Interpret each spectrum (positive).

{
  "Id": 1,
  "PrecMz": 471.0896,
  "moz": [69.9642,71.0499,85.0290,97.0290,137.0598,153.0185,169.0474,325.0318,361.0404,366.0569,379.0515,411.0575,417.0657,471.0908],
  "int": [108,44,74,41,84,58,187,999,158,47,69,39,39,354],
  "ion": ["","C4H7O+","C4H5O2+","C5H5O2+","C8H9O2+","C7H5O4+","C6H10NaO4+","C15H10NaO7+","","","","","","precursor"]
}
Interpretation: Tentatively quercitrin, CC1OC(Oc2c(-c3ccc(O)c(O)c3)oc3cc(O)cc(O)c3c2=O)C(O)C(O)C1O or a related isomer (C21H20O11, [M+Na]+). Likely class: Flavonoids. Energy setting: 27.5.
Possible structures for C21H20O11 [M+Na]+ (probability): 26% quercitrin, CC1OC(Oc2c(-c3ccc(O)c(O)c3)oc3cc(O)cc(O)c3c2=O)C(O)C(O)C1O | 24% quercetin 3-O-rhamnofuranoside, CC(O)C1OC(Oc2c(-c3ccc(O)c(O)c3)oc3cc(O)cc(O)c3c2=O)C(O)C1O | 9% CC1OC(Oc2c(-c3cccc(O)c3O)oc3cc(O)cc(O)c3c2=O)C(O)C(O)C1O | 4% CC1(O)C(O)COC(Oc2c(-c3ccc(O)c(O)c3)oc3cc(O)cc(O)c3c2=O)C1O | 3% O=c1c(OC2CC(O)C(O)C(CO)O2)c(-c2ccc(O)c(O)c2)oc2cc(O)cc(O)c12 | 34% not listed

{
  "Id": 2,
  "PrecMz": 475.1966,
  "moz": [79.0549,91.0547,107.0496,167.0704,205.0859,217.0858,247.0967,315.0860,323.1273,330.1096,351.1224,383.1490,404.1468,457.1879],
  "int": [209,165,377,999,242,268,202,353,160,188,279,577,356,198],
  "ion": ["C6H7+","C7H7+","C7H7O+","C9H11O3+","C12H13O3+","C13H13O3+","C14H15O4+","C17H15O6+","C20H19O4+","C18H18O6+•","","C22H23O6+ (loss of C3H8O3)","C21H24O8+•",""]
}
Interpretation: Best ion formula, uncertain: C25H31O9+. Energy setting: 27.5.

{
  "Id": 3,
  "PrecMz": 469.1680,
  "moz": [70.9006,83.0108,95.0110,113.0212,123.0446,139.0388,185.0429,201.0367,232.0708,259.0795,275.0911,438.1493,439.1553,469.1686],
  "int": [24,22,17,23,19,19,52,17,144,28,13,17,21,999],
  "ion": ["","C2H4NaO2+","C3H4NaO2+","C3H6NaO3+","C7H7O2+","C7H7O3+","C6H10NaO5+","C6H10NaO6+","C11H13NaO4+•","C9H16NaO7+","","C19H27NaO10+•","","precursor"]
}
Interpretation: Tentatively COc1cc(C=CCO)cc(OC)c1OC(CO)COC1OC(CO)C(O)C(O)C1O or a related isomer (C20H30O11, [M+Na]+). Likely class: Organooxygen compounds. Energy setting: 27.5.
Possible structures for C20H30O11 [M+Na]+ (probability): 63% COc1cc(C=CCO)cc(OC)c1OC(CO)COC1OC(CO)C(O)C(O)C1O | 37% not listed

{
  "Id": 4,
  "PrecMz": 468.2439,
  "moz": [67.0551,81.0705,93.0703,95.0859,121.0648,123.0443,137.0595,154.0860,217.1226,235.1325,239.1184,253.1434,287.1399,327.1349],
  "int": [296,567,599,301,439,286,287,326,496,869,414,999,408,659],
  "ion": ["C5H7+","C6H9+","C7H9+","C7H11+","C8H9O+","C7H7O2+","C8H9O2+","C8H12NO2+","C14H17O2+","C14H19O3+","","C14H21O4+","",""]
}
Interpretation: Best ion formula, uncertain: C20H38NO11+. This spectrum alone may not be enough to confirm it. Energy setting: 27.5.

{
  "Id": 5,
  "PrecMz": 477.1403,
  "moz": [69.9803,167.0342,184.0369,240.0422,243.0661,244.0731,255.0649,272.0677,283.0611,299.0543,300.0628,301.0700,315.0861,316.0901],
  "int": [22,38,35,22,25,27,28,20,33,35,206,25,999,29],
  "ion": ["","","","","","","","","","","C16H12O6+•","","C17H15O6+",""]
}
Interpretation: Tentatively COc1ccc(-c2coc3cc(OC4OC(CO)C(O)C(O)C4O)c(OC)cc3c2=O)cc1O or a related isomer (C23H24O11, [M+H]+). Likely class: Isoflavonoids. Energy setting: 27.5.

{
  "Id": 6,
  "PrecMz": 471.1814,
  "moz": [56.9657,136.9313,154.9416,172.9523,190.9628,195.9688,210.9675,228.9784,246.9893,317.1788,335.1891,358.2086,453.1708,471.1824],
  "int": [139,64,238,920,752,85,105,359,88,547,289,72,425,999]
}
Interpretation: Likely iron adduct ion: FeC17H39N2O7S+. Energy setting: 27.5.

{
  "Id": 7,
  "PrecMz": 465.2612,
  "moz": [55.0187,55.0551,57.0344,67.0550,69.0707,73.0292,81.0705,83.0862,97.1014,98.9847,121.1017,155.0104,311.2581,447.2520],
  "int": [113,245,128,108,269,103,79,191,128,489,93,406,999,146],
  "ion": ["C3H3O+","C4H7+","C3H5O+","C5H7+","C5H9+","C3H5O2+","C6H9+","C6H11+","C7H13+","H4O4P+","C9H13+","C3H8O5P+","C19H35O3+","C22H40O7P+ (loss of H2O)"]
}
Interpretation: A weak lead: LPG 16:1, C22H43O9P, [M+H-H2O]+. Energy setting: 27.5.

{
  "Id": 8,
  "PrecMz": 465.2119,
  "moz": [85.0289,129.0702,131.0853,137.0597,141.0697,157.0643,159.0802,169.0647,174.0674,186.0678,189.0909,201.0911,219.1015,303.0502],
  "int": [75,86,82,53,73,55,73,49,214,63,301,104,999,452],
  "ion": ["C4H5O2+","C10H9+","C10H11+","C8H9O2+","C11H9+","C11H9O+","C11H11O+","C12H9O+","C11H10O2+•","","C12H13O2+","C13H13O2+","C13H15O3+",""]
}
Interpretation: Best ion formula, uncertain: C24H33O9+. Energy setting: 27.5.

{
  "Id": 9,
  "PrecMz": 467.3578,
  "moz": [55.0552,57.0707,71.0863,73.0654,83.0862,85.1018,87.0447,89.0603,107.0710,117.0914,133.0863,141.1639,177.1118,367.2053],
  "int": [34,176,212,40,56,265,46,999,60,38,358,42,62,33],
  "ion": ["","C4H9+","C5H11+","C4H9O+","C6H11+","C6H13+","C4H7O2+","C4H9O2+","C4H11O3+","","C6H13O3+","C10H21+","C8H17O4+",""]
}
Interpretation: Tentatively CCCCCCCCCCOCCOCCOCCOCCOCCOCCOCCO or a related isomer (C24H50O8, [M+H]+). Likely class: Organooxygen compounds. Energy setting: 27.5.
Possible structures for C24H50O8 [M+H]+ (probability): 55% CCCCCCCCCCOCCOCCOCCOCCOCCOCCOCCO | 45% not listed

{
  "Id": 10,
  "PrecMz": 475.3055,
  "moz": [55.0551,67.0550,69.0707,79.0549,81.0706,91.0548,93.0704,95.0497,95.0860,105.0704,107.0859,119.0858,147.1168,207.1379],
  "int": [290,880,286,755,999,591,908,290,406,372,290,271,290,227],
  "ion": ["C4H7+","C5H7+","C5H9+","C6H7+","C6H9+","C7H7+","C7H9+","C6H7O+","C7H11+","C8H9+","C8H11+","C9H11+","C11H15+","C13H19O2+"]
}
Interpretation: Best ion formula, uncertain: C28H43O6+. Energy setting: 27.5.

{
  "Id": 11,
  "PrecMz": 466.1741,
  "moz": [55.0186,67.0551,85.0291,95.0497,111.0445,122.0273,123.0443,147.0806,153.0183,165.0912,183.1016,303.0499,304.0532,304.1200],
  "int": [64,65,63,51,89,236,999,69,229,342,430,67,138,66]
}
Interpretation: Small ions: 165.0912 C10H13O2+, 123.0443 C7H7O2+, 111.0445 C6H7O2+, 95.0497 C6H7O+. Energy setting: 27.5.

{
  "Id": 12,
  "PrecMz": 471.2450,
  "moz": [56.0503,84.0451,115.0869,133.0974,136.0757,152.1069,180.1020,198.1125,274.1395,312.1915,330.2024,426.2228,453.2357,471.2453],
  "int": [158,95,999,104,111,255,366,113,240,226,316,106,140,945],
  "ion": ["C3H6N+","C4H6NO+","C5H11N2O+","C5H13N2O2+","C8H10NO+","C9H14NO+","C10H14NO2+","C10H16NO3+","C11H20N3O5+","C15H26N3O4+","C15H28N3O5+","C20H32N3O7+ (loss of CH3NO)","C21H33N4O7+ (loss of H2O)","precursor"]
}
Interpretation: Best ion formula, uncertain: C21H35N4O8+. Energy setting: 27.5.

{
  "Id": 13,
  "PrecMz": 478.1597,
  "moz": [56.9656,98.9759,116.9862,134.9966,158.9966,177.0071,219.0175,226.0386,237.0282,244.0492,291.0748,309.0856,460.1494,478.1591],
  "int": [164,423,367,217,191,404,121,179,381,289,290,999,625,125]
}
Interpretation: Neutral losses: H2O to 460.1494. Energy setting: 27.5.

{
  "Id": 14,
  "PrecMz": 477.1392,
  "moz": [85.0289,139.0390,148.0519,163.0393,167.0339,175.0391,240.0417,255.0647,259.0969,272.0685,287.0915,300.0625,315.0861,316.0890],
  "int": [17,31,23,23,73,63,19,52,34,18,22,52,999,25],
  "ion": ["","","","","C8H7O4+","C10H7O3+","","C15H11O4+","","","","","C17H15O6+",""]
}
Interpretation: Tentatively COc1ccc(-c2coc3cc(OC4OC(CO)C(O)C(O)C4O)c(OC)cc3c2=O)cc1O or a related isomer (C23H24O11, [M+H]+). Likely class: Isoflavonoids. Energy setting: 27.5.

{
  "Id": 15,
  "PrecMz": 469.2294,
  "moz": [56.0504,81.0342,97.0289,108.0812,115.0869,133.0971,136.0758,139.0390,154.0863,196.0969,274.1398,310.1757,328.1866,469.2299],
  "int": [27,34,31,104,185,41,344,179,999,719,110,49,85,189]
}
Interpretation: Tentative formulas, best first: C21H33N4O8+ (89% of fragment height). If right, neutral C21H32N4O8, [M+H]+. If C21H33N4O8+: main product ions: 328.1866 C15H26N3O5+, 310.1757 C15H24N3O4+, 274.1398 C11H20N3O5+, 196.0969 C10H14NO3+, 154.0863 C8H12NO2+, 139.0390 C7H7O3+, 136.0758 C8H10NO+, 133.0971 C5H13N2O2+, 115.0869 C5H11N2O+, 108.0812 C7H10N+. Energy setting: 27.5.

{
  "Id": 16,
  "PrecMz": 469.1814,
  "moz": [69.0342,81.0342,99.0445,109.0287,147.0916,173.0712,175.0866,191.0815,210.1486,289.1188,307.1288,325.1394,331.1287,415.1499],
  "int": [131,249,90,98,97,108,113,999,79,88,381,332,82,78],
  "ion": ["C4H5O+","C5H5O+","C5H7O2+","C6H5O2+","C9H11N2+","C10H9N2O+","C10H11N2O+","C10H11N2O2+","C12H20NO2+","C15H17N2O4+","C15H19N2O5+","C15H21N2O6+","C17H19N2O5+","C21H23N2O7+ (loss of 3 H2O)"]
}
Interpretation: Best ion formula, uncertain: C21H29N2O10+. Energy setting: 27.5.

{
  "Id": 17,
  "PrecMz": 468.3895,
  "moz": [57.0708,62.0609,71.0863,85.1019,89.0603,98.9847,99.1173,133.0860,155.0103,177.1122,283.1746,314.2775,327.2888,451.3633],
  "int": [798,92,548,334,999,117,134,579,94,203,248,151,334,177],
  "ion": ["C4H9+","","C5H11+","C6H13+","","","C7H15+","","","","C12H27O7+","","","C24H51O7+ (loss of NH3)"]
}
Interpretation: Tentatively Hexaethylene glycol monododecyl ether, CCCCCCCCCCCCOCCOCCOCCOCCOCCOCCO or a related isomer (C24H50O7, [M+NH4]+). Likely class: Organooxygen compounds. Energy setting: 27.5.
Possible structures for C24H50O7 [M+NH4]+ (probability): 55% Hexaethylene glycol monododecyl ether, CCCCCCCCCCCCOCCOCCOCCOCCOCCOCCO | 45% not listed

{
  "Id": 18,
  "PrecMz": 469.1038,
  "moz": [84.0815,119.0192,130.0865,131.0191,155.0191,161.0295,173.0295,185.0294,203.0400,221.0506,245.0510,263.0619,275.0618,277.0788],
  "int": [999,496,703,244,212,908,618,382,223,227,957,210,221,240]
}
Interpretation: Small ions: 130.0865 C6H12NO2+. Energy setting: 27.5.

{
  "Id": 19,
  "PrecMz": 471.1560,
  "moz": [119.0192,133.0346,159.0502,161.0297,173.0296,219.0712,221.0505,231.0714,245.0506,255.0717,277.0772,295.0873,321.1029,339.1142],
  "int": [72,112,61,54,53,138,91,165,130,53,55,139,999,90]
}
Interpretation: Tentative formulas, best first: C22H28N2NaO6S+ (90% of fragment height). Energy setting: 27.5.

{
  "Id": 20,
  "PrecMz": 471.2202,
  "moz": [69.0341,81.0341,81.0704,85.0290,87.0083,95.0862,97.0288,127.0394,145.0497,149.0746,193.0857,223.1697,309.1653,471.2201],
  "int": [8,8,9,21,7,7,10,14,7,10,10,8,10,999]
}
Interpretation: Small ions: 145.0497 C6H9O4+, 127.0394 C6H7O3+, 97.0288 C5H5O2+, 81.0704 C6H9+. Energy setting: 27.5.

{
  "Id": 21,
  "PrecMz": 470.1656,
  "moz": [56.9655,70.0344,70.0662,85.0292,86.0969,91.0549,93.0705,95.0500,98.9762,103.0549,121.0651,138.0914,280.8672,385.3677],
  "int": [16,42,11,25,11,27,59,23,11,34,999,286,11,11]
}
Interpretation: Small ions: 138.0914 C8H12NO+, 121.0651 C8H9O+. Energy setting: 27.5.

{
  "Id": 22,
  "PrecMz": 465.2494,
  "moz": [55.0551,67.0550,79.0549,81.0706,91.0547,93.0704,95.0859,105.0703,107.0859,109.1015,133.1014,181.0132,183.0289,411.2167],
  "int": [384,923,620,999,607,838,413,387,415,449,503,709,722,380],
  "ion": ["C4H7+","C5H7+","C6H7+","C6H9+","C7H7+","C7H9+","C7H11+","C8H9+","C8H11+","C8H13+","C10H13+","C8H5O5+","C8H7O5+","C25H31O5+ (loss of 3 H2O)"]
}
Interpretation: Best ion formula, uncertain: C25H37O8+. Energy setting: 27.5.

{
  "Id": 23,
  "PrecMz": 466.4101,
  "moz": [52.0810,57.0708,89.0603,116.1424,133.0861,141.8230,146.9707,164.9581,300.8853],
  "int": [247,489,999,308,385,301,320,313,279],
  "ion": ["","C4H9+","","","","","","",""]
}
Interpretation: Tentatively CCCCCCCCCCCCCCCOCCOCCOCCOCCOCCO or a related isomer (C25H52O6, [M+NH4]+). Energy setting: 27.5.
Possible structures for C25H52O6 [M+NH4]+ (probability): 28% CCCCCCCCCCCCCCCOCCOCCOCCOCCOCCO | 9% CCCCCCCCOCCOCCOCCOCCOCCOCCCCCCC | 3% CCCCCCCCCCCCCCCCOCC(CO)(CO)COCCOCCO | 60% not listed

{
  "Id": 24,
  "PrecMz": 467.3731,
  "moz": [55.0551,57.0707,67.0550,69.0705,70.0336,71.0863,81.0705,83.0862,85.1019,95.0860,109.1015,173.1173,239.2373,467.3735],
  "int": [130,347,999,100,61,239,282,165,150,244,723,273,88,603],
  "ion": ["C4H7+","C4H9+","C5H7+","C5H9+","","C5H11+","C6H9+","C6H11+","C6H13+","C7H11+","C8H13+","C9H17O3+","C16H31O+","precursor"]
}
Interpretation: Best ion formula, uncertain: C28H51O5+. Energy setting: 27.5.

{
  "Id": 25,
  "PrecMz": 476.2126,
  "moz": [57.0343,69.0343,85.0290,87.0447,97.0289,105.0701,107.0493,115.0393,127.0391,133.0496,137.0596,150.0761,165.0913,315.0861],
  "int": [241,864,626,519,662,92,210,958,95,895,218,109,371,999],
  "ion": ["C3H5O+","C4H5O+","C4H5O2+","C4H7O2+","C5H5O2+","C8H9+","C7H7O+","C5H7O3+","C6H7O3+","C5H9O4+","C8H9O2+","C5H12NO4+","C10H13O2+",""]
}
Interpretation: Ion C21H34NO11+, likely [M+NH4]+ of C21H30O11; structure open. Likely class: Organooxygen compounds. Energy setting: 27.5.
Possible structures for C21H30O11 [M+NH4]+ (probability): 50% 2-Methoxy-4-allylphenyl 6-O-apio-furanosyl-glucopyranoside, C=CCc1ccc(OC2OC(COC3OCC(O)(CO)C3O)C(O)C(O)C2O)c(OC)c1 | 4% Gein, C=CCc1ccc(OC2OC(COC3OCC(O)C(O)C3O)C(O)C(O)C2O)c(OC)c1 | 46% not listed

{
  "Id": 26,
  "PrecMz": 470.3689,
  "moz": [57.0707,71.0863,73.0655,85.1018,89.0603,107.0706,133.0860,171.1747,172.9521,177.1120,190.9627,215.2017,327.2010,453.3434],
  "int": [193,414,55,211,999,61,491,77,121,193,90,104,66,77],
  "ion": ["C4H9+","C5H11+","C4H9O+","C6H13+","C4H9O2+","C4H11O3+","C6H13O3+","C11H23O+","","C8H17O4+","","","C14H31O8+","C23H49O8+ (loss of NH3)"]
}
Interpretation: Tentatively CCCCCCCCCOCCOCCOCCOCCOCCOCCOCCO or a related isomer (C23H48O8, [M+NH4]+). Likely class: Organooxygen compounds. Energy setting: 27.5.
Possible structures for C23H48O8 [M+NH4]+ (probability): 41% CCCCCCCCCOCCOCCOCCOCCOCCOCCOCCO | 3% CCC(C)CCCCCOCCOCCOCCOCCOCCOCCOCCO (in silico) | 3% CC(C)CCCCCCOCCOCCOCCOCCOCCOCCOCCO (in silico) | 53% not listed

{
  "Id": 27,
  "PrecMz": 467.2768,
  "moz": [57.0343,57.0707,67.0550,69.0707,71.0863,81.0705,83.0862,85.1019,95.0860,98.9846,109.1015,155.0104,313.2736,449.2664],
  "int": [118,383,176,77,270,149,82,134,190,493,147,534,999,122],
  "ion": ["C3H5O+","C4H9+","C5H7+","C5H9+","C5H11+","C6H9+","C6H11+","C6H13+","C7H11+","H4O4P+","C8H13+","C3H8O5P+","C19H37O3+","C22H42O7P+ (loss of H2O)"]
}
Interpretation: Best ion formula, uncertain: C22H44O8P+. Likely class: Glycerophospholipids. Energy setting: 27.5.

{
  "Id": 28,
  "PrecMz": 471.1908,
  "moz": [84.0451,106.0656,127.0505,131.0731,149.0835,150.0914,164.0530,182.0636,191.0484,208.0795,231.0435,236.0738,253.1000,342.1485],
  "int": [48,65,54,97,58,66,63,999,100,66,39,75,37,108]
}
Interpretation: Tentative formulas, best first: C20H31N4O7S+ (93% of fragment height). Neutral losses: C5H7NO3 to 342.1485. Small ions: 150.0914 C9H12NO+, 127.0505 C5H7N2O2+, 106.0656 C7H8N+. Energy setting: 27.5.

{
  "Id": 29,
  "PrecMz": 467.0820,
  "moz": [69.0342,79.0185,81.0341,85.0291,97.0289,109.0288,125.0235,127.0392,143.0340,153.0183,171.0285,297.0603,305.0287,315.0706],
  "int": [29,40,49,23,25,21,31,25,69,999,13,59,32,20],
  "ion": ["","C5H3O+","C5H5O+","","","","","","C6H7O4+","C7H5O4+","","C13H13O8+","",""]
}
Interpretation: Tentatively O=C(OCC1OC(OC(=O)c2cc(O)c(O)c(O)c2)C(O)C(O)C1O)c1cc(O)c(O)c(O)c1 or a related isomer (C20H20O14, [M+H-H2O]+). Likely class: Benzene and substituted derivatives. Energy setting: 27.5.
Possible structures for C20H20O14 [M+H-H2O]+ (probability): 10% Hamamelitannin, O=C(OCC1OC(O)C(O)(COC(=O)c2cc(O)c(O)c(O)c2)C1O)c1cc(O)c(O)c(O)c1 | 9% O=C(OCC1OC(O)C(OC(=O)c2cc(O)c(O)c(O)c2)C(O)C1O)c1cc(O)c(O)c(O)c1 | 8% O=C(OCC1OC(OC(=O)c2cc(O)c(O)c(O)c2)C(O)C(O)C1O)c1cc(O)c(O)c(O)c1 | 6% O=CC(O)C(O)C(OC(=O)c1cc(O)c(O)c(O)c1)C(O)COC(=O)c1cc(O)c(O)c(O)c1 | 4% O=C(OCC1OC(O)C(O)C(OC(=O)c2cc(O)c(O)c(O)c2)C1O)c1cc(O)c(O)c(O)c1 | 63% not listed

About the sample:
Species named by the depositors: Indigofera bungeana
Mass spectrometer: Q Exactive
Data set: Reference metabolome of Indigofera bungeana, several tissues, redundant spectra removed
